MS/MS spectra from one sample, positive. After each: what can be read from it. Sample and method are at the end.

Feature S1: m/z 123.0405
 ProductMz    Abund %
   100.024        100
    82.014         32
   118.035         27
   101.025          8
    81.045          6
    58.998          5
Likely magnesium adduct ion: MgC4H7N2O+. Observed at 13 s.

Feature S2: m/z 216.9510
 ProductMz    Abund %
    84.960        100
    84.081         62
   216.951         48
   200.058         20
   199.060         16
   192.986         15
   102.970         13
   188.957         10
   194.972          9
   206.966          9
Reads as inorganic or metal-containing ion. Observed at 13 s.

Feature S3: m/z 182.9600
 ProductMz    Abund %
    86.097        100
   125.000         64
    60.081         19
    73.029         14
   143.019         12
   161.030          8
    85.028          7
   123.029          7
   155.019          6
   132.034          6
Reads as inorganic or metal-containing ion. This scan alone may not settle the call. Observed at 13 s.

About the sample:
Organism: Mus musculus
Mass spectrometer: Q Exactive
Preparation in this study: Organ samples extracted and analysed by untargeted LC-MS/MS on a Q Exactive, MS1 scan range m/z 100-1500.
Sex: female
Material: liver
Project: ABX 3D Mouse Plates 22-28
Accession: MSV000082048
